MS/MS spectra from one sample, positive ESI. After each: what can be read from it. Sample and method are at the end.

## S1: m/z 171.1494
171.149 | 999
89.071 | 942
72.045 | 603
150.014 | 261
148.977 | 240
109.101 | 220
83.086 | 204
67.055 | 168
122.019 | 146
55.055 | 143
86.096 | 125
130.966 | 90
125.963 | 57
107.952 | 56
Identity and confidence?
[M+H]+ of C9H18N2O; best candidate, uncertain: 3-Cyclohexyl-1,1-dimethylurea, CN(C)C(=O)NC1CCCCC1. (p = 0.61). RT = 155 s.
Ranked candidates for C9H18N2O [M+H]+: 61% 3-Cyclohexyl-1,1-dimethylurea, CN(C)C(=O)NC1CCCCC1; 39% other
Annotated peaks: 55.055 C4H7+; 67.055 C5H7+; 72.045 C3H6NO+ (C6H13N lost); 83.086 C6H11+ (C3H8N2O lost); 86.096 C5H12N+ (C4H7NO lost); 89.071 C3H9N2O+ (C6H10 lost); 109.101 C8H13+ (CH6N2O lost); 171.149 C9H19N2O+ (precursor)

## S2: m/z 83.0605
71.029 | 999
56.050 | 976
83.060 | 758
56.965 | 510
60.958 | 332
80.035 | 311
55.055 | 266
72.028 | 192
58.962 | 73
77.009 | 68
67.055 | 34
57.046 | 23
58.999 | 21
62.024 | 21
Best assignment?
Ion formula C4H7N2+; adduct and structure open. This scan alone may not settle the call. Some main peaks are unassigned, so the spectrum may be mixed. RT = 162 s

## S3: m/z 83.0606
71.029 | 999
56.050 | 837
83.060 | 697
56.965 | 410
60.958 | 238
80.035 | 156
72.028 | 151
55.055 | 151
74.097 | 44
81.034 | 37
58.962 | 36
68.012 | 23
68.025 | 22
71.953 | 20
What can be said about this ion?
Ion formula C4H7N2+; adduct and structure open. This scan alone may not settle the call. Some main peaks are unassigned, so the spectrum may be mixed. RT = 152 s

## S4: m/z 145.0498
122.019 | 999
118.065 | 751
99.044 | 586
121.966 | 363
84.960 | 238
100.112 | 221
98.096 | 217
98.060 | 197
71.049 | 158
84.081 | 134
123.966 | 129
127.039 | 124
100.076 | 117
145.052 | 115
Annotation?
Neutral losses: H2O to 127.039, CH2O2 to 99.044, C2H2O3 to 71.049. No confident formula. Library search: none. RT = 157 s

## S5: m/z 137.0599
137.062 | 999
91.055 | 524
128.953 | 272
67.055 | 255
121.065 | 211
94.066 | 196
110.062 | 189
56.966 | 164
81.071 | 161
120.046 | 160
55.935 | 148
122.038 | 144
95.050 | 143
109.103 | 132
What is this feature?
Neutral losses: C2H2O to 95.050, CH2O2 to 91.055. Small ions: 91.055 C7H7+, 81.071 C6H9+, 67.055 C5H7+. No confident formula. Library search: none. RT = 163 s

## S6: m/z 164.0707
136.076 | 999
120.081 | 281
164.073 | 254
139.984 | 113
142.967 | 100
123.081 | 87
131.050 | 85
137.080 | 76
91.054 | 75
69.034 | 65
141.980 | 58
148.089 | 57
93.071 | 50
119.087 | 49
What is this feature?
[M+H-H2O]+ of C9H11NO3; a weak lead is Tyrosine, NC(Cc1ccc(O)cc1)C(=O)O or something close to it. (p = 0.57). RT = 160 s.
Ranked candidates for C9H11NO3 [M+H-H2O]+: 7% Tyrosine, NC(Cc1ccc(O)cc1)C(=O)O; 3% 3-Hydroxyphenylalanine, NC(Cc1cccc(O)c1)C(=O)O; 90% other
Annotated peaks: 69.034 C4H5O+ (C5H5NO lost); 91.054 C7H7+ (C2H3NO2 lost); 93.071 C7H9+ (C2HNO2 lost); 120.081 C8H10N+ (CO2 lost); 136.076 C8H10NO+ (CO lost)

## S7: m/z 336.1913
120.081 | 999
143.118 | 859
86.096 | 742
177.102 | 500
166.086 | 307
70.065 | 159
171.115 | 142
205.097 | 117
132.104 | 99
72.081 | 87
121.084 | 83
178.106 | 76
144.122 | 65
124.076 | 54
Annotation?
[M+H]+ of C17H25N3O4; a weak lead is Gly-Leu-Phe, CC(C)CC(NC(=O)CN)C(=O)NC(Cc1ccccc1)C(=O)O or something close to it. (p = 0.52). RT = 154 s.
Ranked candidates for C17H25N3O4 [M+H]+: 29% Gly-Leu-Phe, CC(C)CC(NC(=O)CN)C(=O)NC(Cc1ccccc1)C(=O)O; 5% Gly-Phe-Leu, CC(C)CC(NC(=O)C(Cc1ccccc1)NC(=O)CN)C(=O)O; 5% Gly-Phe-Ile, CCC(C)C(NC(=O)C(Cc1ccccc1)NC(=O)CN)C(=O)O; 5% Gly-Ile-Phe, CCC(C)C(NC(=O)CN)C(=O)NC(Cc1ccccc1)C(=O)O; 56% other
Annotated peaks: 70.065 C4H8N+; 72.081 C4H10N+; 86.096 C5H12N+; 120.081 C8H10N+; 124.076 C7H10NO+; 143.118 C7H15N2O+; 166.086 C9H12NO2+; 177.102 C10H13N2O+; 205.097 C11H13N2O2+

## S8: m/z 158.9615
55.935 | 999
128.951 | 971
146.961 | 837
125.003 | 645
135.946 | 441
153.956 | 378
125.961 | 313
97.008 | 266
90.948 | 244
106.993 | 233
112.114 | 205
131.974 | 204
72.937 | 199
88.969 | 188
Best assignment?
Reads as inorganic or metal-containing ion. (p = 0.80). RT = 156 s

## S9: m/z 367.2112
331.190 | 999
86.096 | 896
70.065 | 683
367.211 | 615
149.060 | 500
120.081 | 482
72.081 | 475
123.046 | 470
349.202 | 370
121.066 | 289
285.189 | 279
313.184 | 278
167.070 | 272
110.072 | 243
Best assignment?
Neutral losses: H2O to 349.202, 2 H2O to 331.190. Small ions: 120.081 C8H10N+, 86.096 C5H12N+, 72.081 C4H10N+, 70.065 C4H8N+. No confident formula. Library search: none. RT = 161 s

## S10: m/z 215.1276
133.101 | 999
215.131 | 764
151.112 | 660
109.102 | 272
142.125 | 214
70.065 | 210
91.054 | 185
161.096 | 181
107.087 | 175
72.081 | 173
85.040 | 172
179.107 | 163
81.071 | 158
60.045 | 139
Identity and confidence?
Neutral losses: 2 H2O to 179.107, 3 H2O to 161.096, CH2O2 + H2O to 151.112. Small ions: 107.087 C8H11+, 81.071 C6H9+, 72.081 C4H10N+, 70.065 C4H8N+. No confident formula. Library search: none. RT = 152 s

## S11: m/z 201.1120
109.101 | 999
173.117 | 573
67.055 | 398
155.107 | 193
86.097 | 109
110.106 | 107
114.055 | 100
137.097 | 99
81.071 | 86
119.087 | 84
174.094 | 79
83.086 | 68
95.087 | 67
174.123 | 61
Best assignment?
Neutral losses: CO to 173.117, CH2O2 to 155.107. Small ions: 137.097 C9H13O+, 109.101 C8H13+, 95.087 C7H11+, 83.086 C6H11+, 81.071 C6H9+, 67.055 C5H7+. No confident formula. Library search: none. RT = 152 s

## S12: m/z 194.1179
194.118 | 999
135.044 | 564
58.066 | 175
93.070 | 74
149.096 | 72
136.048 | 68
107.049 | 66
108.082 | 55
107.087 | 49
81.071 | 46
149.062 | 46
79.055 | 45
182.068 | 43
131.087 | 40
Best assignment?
Likely formula C11H15NO2 ([M+H]+, ion C11H16NO2+). (p = 0.82). RT = 156 s.
Annotated peaks: 58.066 C3H8N+; 79.055 C6H7+; 81.071 C6H9+; 93.070 C7H9+; 107.049 C7H7O+ (C4H9NO lost); 108.082 C7H10N+ (C4H6O2 lost); 135.044 C8H7O2+ (C3H9N lost); 149.096 C10H13O+ (CH3NO lost); 194.118 C11H16NO2+ (precursor)

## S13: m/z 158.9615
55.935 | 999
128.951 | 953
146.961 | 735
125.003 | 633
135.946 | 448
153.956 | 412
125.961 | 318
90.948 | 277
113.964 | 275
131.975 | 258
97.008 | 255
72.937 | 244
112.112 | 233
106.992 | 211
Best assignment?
Reads as inorganic or metal-containing ion. (p = 0.80). RT = 170 s

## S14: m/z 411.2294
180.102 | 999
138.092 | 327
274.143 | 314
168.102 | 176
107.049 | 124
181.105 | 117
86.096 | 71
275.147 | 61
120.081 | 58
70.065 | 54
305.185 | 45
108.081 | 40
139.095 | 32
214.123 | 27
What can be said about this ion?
Likely formula C24H30N2O4 ([M+H]+, ion C24H31N2O4+). (p = 0.88). RT = 157 s.
Annotated peaks: 70.065 C4H8N+; 86.096 C5H12N+; 107.049 C7H7O+; 120.081 C8H10N+; 138.092 C8H12NO+; 168.102 C9H14NO2+; 180.102 C10H14NO2+; 274.143 C16H20NO3+; 305.185 C17H25N2O3+

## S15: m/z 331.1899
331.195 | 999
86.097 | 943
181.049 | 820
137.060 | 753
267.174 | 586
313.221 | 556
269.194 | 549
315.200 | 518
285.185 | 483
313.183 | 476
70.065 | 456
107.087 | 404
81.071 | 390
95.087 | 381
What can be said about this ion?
Neutral losses: CH2O2 to 285.185, CH2O2 + H2O to 267.174. Small ions: 95.087 C7H11+, 86.097 C5H12N+, 81.071 C6H9+, 70.065 C4H8N+. No confident formula. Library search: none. RT = 164 s

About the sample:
Source: Mus musculus
MS platform: Q-Exactive
Preparation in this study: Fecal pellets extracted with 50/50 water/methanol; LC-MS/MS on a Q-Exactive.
Run details: latitude and longitude as deposited: 32.84 N, 117.26 W; extract: 50/50 water/methanol; genotype: LDLR knockout; material: feces; setting: On counter; dose: 8 weeks; treatment: room air control; medium: high-fat diet; time: collection 16; cage: 4
Study: Mouse Fecal Metabolites
